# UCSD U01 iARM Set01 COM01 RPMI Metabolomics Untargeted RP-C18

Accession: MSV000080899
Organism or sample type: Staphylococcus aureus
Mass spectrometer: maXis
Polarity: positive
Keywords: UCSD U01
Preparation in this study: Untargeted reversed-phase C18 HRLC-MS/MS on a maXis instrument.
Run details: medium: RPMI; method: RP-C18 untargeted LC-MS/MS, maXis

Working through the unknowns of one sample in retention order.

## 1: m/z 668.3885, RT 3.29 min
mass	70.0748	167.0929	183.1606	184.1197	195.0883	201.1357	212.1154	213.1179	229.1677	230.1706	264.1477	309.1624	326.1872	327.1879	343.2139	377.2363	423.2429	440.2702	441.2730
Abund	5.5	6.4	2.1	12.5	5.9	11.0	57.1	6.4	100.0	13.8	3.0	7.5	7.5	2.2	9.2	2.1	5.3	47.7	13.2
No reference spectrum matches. No confident formula.

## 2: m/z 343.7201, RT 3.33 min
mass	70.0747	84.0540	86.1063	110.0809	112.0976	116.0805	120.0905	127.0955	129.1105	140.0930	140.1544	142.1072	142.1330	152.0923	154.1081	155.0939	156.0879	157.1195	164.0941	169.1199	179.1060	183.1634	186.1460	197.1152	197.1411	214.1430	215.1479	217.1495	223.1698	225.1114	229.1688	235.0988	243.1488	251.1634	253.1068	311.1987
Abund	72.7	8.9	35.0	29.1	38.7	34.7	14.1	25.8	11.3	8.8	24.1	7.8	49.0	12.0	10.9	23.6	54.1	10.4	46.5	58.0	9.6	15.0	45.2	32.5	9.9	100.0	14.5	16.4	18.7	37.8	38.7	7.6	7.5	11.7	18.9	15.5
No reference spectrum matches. No confident formula.

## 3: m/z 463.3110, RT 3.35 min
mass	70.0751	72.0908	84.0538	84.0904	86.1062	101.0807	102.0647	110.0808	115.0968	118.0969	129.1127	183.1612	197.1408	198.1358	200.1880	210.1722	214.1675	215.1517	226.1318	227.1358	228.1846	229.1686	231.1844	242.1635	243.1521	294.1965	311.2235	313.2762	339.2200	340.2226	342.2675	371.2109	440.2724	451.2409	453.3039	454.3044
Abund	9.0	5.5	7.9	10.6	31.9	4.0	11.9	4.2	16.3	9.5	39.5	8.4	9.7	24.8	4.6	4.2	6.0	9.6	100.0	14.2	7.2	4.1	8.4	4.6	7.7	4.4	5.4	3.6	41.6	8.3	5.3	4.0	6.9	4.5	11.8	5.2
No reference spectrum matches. No confident formula.

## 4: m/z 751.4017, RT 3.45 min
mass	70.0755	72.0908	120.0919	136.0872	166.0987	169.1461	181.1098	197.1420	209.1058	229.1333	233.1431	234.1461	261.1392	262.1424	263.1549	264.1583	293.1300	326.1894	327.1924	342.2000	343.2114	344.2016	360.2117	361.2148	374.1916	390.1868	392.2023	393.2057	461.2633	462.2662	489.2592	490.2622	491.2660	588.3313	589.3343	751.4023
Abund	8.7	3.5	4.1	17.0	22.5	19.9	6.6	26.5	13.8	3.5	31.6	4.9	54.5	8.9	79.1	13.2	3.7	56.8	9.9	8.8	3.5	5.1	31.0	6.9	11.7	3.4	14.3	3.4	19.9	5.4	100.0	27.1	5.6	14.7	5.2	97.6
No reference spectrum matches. Formula candidates: C38H59N2O13+ 0.17.

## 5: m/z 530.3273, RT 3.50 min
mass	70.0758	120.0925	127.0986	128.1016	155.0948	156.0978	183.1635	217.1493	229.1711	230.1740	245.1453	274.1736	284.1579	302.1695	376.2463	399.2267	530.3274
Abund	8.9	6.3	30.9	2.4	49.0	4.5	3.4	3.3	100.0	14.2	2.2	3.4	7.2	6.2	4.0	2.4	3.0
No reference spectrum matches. Formula candidates: C27H49NO7P+ 0.30.

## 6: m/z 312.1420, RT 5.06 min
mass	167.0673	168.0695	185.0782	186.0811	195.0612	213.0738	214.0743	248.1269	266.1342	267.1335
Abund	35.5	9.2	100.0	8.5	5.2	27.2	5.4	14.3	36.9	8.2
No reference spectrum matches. Formula candidates: C13H23NNaO6+ 0.16. Neutral losses: CH2O2 to 266.1342, CH2O2 + H2O to 248.1269.

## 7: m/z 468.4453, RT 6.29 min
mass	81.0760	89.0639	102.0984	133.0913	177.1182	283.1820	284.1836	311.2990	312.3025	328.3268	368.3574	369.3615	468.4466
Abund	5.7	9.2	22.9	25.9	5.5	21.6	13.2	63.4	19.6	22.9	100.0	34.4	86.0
Tentative composition C29H58NO3+. This spectrum alone may not be enough to confirm it. Much of the strong signal is not assigned to this ion.

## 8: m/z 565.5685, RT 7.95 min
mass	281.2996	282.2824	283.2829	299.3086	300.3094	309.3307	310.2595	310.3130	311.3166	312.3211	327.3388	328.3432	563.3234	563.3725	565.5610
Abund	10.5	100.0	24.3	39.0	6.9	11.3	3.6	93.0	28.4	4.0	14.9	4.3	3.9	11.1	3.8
ann	-	C18H36NO+	-	C18H39N2O+	-	-	-	C20H40NO+	-	-	C20H43N2O+	-	-	-	C36H73N2O2+ precursor
[M+H]+ of C36H72N2O2; probably N-[2-(hexadecanoylamino)ethyl]octadecanamide, CCCCCCCCCCCCCCCCCC(=O)NCCNC(=O)CCCCCCCCCCCCCCC or a near isomer. Class: Fatty Acyls.
Possible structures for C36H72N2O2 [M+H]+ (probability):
N-[2-(hexadecanoylamino)ethyl]octadecanamide, CCCCCCCCCCCCCCCCCC(=O)NCCNC(=O)CCCCCCCCCCCCCCC, p=73%
none of these, p=27%

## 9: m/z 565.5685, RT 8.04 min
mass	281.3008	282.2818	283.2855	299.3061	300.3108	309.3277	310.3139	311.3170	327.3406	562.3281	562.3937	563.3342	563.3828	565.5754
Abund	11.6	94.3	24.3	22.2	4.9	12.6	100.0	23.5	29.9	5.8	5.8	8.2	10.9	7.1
ann	-	C18H36NO+	-	C18H39N2O+	-	C20H41N2+	C20H40NO+	-	C20H43N2O+	-	-	-	-	-
[M+H]+ of C36H72N2O2; probably N-[2-(hexadecanoylamino)ethyl]octadecanamide, CCCCCCCCCCCCCCCCCC(=O)NCCNC(=O)CCCCCCCCCCCCCCC or a near isomer. Class: Fatty Acyls.
Possible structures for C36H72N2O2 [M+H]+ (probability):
N-[2-(hexadecanoylamino)ethyl]octadecanamide, CCCCCCCCCCCCCCCCCC(=O)NCCNC(=O)CCCCCCCCCCCCCCC, p=73%
none of these, p=27%

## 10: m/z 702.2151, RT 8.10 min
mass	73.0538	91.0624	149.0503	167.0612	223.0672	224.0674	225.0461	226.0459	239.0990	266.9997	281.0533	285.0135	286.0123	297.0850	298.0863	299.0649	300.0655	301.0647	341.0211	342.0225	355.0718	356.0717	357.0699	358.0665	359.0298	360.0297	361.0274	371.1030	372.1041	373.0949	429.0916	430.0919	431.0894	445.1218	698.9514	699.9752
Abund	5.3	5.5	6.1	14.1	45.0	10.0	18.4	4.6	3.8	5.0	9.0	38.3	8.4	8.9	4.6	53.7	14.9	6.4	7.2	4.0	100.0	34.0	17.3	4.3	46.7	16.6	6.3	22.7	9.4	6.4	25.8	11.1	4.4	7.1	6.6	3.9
Reads as siloxane background ion.

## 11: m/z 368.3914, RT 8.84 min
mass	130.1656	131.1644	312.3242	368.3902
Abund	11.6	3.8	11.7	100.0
The ion is C24H50NO+. This scan alone may not settle the call.
